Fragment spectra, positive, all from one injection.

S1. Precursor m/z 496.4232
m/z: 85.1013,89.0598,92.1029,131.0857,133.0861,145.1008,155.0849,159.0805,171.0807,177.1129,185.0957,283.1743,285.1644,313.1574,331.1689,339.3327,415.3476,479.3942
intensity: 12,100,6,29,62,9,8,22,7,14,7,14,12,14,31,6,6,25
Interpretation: C26H58NO7+; most likely C26H54O7 as [M+NH4]+. No structure assigned. This scan alone may not settle the call. (p = 0.78). Observed at 5.7 min.
Candidates for C26H54O7 [M+NH4]+, with the chance of each: 3,6,9,12,15,18-Hexaoxadotriacontan-1-ol, CCCCCCCCCCCCCCOCCOCCOCCOCCOCCOCCO (25%); CCCCCCCCCCCCC(C)OCCOCCOCCOCCOCCOCCO (in silico) (5%); other (70%)
Peak formulas, by exact mass: m/z 479.3942 C26H55O7+; m/z 283.1743 C12H27O7+; m/z 159.0805 C11H11O+; m/z 155.0849 C12H11+; m/z 145.1008 C11H13+; m/z 131.0857 C10H11+; m/z 85.1013 C6H13+

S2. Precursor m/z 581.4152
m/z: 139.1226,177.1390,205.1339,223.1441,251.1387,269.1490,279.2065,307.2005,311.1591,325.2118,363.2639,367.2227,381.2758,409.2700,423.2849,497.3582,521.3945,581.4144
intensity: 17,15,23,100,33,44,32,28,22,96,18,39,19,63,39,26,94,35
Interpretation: Mass differences fit C2H4O2 to 521.3945. Fragments with one fitting formula: 139.1226 C8H15N2+. Candidate ion formulas, none certain: C32H57N2O7+, score 0.31. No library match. Observed at 5.7 min.

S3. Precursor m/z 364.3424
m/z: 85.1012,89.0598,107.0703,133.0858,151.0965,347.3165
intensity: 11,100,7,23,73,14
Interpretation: [M+NH4]+ of C20H42O4; a weak lead is 2-[2-(2-tetradecoxyethoxy)ethoxy]ethanol, CCCCCCCCCCCCCCOCCOCCOCCO or something close to it. Likely class: Organooxygen compounds. (p = 0.61). Observed at 5.7 min.
Candidates for C20H42O4 [M+NH4]+, with the chance of each: 2-[2-(2-tetradecoxyethoxy)ethoxy]ethanol, CCCCCCCCCCCCCCOCCOCCOCCO (61%); other (39%)
Peak formulas, by exact mass: m/z 347.3165 C20H43O4+; m/z 151.0965 C6H15O4+; m/z 107.0703 C4H11O3+; m/z 85.1012 C6H13+

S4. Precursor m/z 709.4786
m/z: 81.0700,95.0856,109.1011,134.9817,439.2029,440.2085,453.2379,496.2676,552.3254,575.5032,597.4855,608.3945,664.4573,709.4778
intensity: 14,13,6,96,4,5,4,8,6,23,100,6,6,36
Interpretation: C38H71NaO8P+; most likely C38H71O8P as [M+Na]+. No structure assigned. Likely class: Glycerophospholipids. (p = 0.90). Observed at 5.8 min.
Candidates for C38H71O8P [M+Na]+, with the chance of each: CCCCCC=CCC=CCCCCCCCC(=O)OC(COC(=O)CCCCCCCCCCCCCCC)COP(=O)(O)OC (30%); CCCC=CCC=CCCCCCCCC(=O)OC(COC(=O)CCCCCCCCCCCCCCCCC)COP(=O)(O)OC (5%); CCCCCCC=CCC=CCCCCCCCC(=O)OC(COC(=O)CCCCCCCCCCCCCC)COP(=O)(O)OC (5%); CCCCC=CCCCCCCCC(=O)OCC(COP(=O)(O)OC)OC(=O)CCCCCCCCCC=CCCCCCCCC (4%); CCCCC=CCC=CCCCCCCCC(=O)OC(COC(=O)CCCCCCCCCCCCCCCC)COP(=O)(O)OC (3%); other (53%)
Peak formulas, by exact mass: m/z 709.4778 C38H71NaO8P+ precursor; m/z 453.2379 C22H39NaO6P+; m/z 134.9817 CH5NaO4P+; m/z 109.1011 C8H13+; m/z 95.0856 C7H11+; m/z 81.0700 C6H9+

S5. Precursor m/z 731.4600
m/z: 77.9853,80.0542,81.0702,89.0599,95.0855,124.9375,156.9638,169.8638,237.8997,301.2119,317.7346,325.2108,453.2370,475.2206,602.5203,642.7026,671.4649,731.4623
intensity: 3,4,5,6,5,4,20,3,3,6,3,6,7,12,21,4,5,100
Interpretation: Fragments with one fitting formula: 95.0855 C7H11+, 89.0599 C4H9O2+, 81.0702 C6H9+. Often a marker: 89.0599 (polyethylene glycol unit); isomers are possible. Formula: undetermined. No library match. Observed at 5.8 min.

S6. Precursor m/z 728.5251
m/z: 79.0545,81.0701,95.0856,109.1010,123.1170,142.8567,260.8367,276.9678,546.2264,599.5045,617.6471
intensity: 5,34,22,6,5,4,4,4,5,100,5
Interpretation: Likely CCCCCC=CCC=CCCCCCCCC(=O)OCC(COP(=O)(O)OC)OC(=O)CCCCCCCC=CCC=CCCCCC or a close isomer (C40H71O8P, [M+NH4]+). (p = 0.70). Observed at 5.8 min.
Candidates for C40H71O8P [M+NH4]+, with the chance of each: CCCCCC=CCC=CCCCCCCCC(=O)OCC(COP(=O)(O)OC)OC(=O)CCCCCCCC=CCC=CCCCCC (70%); CCC=CCC=CCC=CCCCCCCCCCC(=O)OC(COC(=O)CCCCCCCC=CCCCCCC)COP(=O)(O)OC (3%); other (27%)
Peak formulas, by exact mass: m/z 599.5045 C39H67O4+; m/z 123.1170 C9H15+; m/z 109.1010 C8H13+; m/z 95.0856 C7H11+; m/z 81.0701 C6H9+; m/z 79.0545 C6H7+

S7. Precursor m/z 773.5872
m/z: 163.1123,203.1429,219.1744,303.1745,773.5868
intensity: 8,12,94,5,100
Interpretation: Ion formula probably C54H77O3+. (p = 0.60). Observed at 5.8 min.
Peak formulas, by exact mass: m/z 773.5868 C54H77O3+ precursor; m/z 303.1745 C22H23O+; m/z 219.1744 C15H23O+; m/z 203.1429 C14H19O+; m/z 163.1123 C11H15O+

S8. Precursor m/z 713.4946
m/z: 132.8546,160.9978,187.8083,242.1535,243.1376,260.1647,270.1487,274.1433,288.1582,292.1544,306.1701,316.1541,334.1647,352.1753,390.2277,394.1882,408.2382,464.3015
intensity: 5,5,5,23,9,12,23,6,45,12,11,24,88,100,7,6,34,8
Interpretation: Candidate ion formulas, none certain: C38H69N2O10+, score 0.13. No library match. Observed at 5.8 min.

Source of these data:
Species: Zea mays
MS platform: Q-Exactive
Preparation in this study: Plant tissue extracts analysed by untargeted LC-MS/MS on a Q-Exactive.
Sample metadata: time: time point T4; treatment: uninoculated control; material: root
Project: Corn Time Laps II
Keywords: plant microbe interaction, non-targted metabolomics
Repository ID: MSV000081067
